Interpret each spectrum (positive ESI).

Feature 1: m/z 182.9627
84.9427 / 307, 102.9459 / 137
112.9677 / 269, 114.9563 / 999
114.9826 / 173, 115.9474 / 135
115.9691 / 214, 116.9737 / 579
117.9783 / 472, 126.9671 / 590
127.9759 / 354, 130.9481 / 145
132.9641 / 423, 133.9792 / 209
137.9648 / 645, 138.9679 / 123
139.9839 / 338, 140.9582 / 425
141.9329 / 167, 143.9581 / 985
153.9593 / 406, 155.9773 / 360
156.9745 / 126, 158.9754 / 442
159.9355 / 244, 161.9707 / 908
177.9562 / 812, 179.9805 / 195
Reads as inorganic or metal-containing ion. Observed at 13.2 min.

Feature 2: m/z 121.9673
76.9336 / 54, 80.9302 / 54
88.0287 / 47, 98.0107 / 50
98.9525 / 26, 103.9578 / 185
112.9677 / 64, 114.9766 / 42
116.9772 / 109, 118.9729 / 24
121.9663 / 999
Reads as inorganic or metal-containing ion. Observed at 13.2 min.

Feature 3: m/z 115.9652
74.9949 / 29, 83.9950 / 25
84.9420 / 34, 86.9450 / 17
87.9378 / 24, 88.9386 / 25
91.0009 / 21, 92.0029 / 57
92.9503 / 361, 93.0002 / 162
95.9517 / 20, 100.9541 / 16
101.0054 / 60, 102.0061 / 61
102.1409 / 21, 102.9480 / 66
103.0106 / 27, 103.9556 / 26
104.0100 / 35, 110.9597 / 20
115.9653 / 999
Reads as inorganic or metal-containing ion. This scan alone may not settle the call. Observed at 13.2 min.

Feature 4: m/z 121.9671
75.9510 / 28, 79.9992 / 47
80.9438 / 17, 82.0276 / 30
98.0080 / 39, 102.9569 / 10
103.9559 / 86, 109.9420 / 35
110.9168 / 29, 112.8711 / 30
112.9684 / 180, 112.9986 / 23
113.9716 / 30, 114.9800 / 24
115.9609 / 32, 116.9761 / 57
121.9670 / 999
Reads as inorganic or metal-containing ion. Observed at 13.2 min.

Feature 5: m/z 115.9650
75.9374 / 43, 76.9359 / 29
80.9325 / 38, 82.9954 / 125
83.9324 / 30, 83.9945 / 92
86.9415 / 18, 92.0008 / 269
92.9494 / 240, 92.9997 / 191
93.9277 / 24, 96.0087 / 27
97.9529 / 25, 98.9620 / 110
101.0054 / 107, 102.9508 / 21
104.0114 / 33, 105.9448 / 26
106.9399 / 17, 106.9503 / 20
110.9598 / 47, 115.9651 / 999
Reads as inorganic or metal-containing ion. This scan alone may not settle the call. Observed at 13.2 min.

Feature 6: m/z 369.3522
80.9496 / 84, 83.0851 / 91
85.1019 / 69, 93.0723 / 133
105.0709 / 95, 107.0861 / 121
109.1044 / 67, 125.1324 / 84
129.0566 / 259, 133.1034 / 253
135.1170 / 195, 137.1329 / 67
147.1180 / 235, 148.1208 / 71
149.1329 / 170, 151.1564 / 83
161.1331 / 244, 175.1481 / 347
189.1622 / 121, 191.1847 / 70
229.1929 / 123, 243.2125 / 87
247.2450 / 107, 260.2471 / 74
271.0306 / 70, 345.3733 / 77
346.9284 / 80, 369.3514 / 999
Best ion formula, uncertain: C27H45+. Observed at 13.2 min.

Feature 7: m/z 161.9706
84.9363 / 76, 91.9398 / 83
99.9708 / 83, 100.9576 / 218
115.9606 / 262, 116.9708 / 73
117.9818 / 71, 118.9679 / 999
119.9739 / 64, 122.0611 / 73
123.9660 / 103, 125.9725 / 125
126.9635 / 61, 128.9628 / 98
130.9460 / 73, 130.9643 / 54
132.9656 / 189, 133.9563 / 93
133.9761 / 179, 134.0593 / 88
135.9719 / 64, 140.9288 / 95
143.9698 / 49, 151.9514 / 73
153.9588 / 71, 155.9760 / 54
Reads as inorganic or metal-containing ion. Observed at 13.2 min.

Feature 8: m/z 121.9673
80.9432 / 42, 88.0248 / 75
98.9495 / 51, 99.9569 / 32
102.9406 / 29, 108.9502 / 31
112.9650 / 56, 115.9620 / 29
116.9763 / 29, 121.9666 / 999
Reads as inorganic or metal-containing ion. Observed at 13.2 min.

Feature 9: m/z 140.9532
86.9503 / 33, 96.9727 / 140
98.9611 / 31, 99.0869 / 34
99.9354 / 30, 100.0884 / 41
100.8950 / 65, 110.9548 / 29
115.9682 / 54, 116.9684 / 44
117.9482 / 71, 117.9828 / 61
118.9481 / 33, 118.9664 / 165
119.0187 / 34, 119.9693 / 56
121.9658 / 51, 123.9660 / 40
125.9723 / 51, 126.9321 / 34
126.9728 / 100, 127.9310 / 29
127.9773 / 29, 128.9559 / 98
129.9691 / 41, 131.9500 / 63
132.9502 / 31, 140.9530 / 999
Reads as inorganic or metal-containing ion. Observed at 13.2 min.

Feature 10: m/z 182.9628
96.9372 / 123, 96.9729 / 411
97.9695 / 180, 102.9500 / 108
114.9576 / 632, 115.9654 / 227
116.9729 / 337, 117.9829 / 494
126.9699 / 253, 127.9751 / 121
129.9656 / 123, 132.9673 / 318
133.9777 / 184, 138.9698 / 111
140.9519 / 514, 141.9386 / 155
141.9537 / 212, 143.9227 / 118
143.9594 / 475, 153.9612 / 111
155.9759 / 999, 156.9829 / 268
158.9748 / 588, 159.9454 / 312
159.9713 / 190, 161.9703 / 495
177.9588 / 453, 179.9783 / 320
Reads as inorganic or metal-containing ion. Observed at 13.2 min.

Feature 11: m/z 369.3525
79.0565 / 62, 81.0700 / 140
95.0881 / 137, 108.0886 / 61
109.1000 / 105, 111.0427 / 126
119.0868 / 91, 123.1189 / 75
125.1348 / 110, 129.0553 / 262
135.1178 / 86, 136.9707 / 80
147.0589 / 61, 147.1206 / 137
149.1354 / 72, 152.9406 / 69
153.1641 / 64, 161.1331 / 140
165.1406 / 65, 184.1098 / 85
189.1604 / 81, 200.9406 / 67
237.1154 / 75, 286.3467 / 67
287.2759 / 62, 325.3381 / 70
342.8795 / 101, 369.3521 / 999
Ion formula C27H45+; adduct and structure open. This scan alone may not settle the call. Observed at 13.3 min.

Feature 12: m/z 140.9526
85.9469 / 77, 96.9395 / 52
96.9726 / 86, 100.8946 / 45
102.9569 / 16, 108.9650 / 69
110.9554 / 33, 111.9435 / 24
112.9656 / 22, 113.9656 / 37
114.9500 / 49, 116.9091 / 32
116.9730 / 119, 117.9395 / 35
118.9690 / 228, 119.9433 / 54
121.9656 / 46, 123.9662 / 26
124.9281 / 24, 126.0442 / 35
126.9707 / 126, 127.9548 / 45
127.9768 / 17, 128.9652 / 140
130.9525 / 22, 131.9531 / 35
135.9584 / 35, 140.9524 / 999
Reads as inorganic or metal-containing ion. Observed at 13.3 min.

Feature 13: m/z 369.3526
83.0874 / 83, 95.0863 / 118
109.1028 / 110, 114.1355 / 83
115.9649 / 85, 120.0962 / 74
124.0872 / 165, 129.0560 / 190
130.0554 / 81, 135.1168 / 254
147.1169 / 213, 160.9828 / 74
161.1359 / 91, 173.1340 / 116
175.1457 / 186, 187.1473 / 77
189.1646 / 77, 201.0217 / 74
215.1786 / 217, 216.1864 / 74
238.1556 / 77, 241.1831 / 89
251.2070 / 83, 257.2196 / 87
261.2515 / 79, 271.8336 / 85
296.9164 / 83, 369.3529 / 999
Best ion formula, uncertain: C27H45+. Observed at 13.3 min.

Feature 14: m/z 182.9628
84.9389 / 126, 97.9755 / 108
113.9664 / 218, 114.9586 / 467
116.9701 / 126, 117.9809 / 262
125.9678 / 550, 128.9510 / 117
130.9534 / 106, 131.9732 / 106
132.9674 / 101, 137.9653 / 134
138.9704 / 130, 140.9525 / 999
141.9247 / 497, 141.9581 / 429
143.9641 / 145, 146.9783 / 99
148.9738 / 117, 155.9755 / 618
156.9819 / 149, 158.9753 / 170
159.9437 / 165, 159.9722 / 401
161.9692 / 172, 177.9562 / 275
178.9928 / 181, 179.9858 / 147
Reads as inorganic or metal-containing ion. Observed at 13.3 min.

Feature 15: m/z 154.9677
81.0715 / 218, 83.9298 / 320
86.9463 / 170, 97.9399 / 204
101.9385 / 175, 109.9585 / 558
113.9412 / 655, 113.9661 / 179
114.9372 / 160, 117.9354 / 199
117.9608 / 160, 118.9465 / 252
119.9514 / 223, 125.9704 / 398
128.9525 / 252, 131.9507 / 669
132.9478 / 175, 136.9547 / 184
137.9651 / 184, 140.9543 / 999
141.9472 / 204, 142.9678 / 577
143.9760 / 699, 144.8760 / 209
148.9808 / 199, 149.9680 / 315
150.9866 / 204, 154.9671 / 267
Reads as inorganic or metal-containing ion. Observed at 13.3 min.

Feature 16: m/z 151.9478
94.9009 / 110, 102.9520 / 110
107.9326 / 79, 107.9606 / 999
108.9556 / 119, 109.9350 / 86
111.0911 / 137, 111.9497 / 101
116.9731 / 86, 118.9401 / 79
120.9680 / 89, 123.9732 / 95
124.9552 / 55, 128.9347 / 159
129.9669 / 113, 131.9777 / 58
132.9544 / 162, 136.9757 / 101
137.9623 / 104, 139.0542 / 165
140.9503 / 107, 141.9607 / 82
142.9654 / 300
Reads as inorganic or metal-containing ion. Observed at 13.3 min.

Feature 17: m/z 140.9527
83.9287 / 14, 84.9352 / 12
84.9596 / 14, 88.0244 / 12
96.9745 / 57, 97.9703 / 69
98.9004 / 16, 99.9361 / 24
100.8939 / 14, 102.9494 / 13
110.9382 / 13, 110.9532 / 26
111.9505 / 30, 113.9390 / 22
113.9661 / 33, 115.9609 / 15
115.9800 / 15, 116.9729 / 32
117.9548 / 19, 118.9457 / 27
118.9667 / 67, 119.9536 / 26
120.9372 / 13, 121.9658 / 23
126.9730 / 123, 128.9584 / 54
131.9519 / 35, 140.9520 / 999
Reads as inorganic or metal-containing ion. Observed at 13.3 min.

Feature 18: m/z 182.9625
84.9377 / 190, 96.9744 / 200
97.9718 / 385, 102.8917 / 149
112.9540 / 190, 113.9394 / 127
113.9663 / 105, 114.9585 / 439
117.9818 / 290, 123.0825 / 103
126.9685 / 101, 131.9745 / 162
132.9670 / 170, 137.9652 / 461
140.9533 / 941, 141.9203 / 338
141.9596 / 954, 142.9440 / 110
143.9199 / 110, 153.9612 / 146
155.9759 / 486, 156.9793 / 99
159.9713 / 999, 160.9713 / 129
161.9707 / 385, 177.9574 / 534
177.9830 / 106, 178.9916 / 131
Reads as inorganic or metal-containing ion. Observed at 13.3 min.

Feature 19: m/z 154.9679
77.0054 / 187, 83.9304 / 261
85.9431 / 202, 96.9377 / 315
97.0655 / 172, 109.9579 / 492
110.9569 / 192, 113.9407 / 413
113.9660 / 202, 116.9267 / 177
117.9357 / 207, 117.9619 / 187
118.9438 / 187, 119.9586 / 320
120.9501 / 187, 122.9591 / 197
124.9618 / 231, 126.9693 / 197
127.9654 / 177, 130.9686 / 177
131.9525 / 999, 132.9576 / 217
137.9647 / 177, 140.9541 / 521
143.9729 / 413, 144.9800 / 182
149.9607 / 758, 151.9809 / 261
Reads as inorganic or metal-containing ion. Observed at 13.3 min.

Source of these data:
Sample origin: Mus musculus
Acquired on: maXis 4G
Preparation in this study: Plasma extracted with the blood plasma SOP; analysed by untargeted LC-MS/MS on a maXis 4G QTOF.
Run details: group: germ-free mouse
Project: Nobel twin study blood plasma
Keywords: blood, serum, twins, NAFLD, Cirrhosis
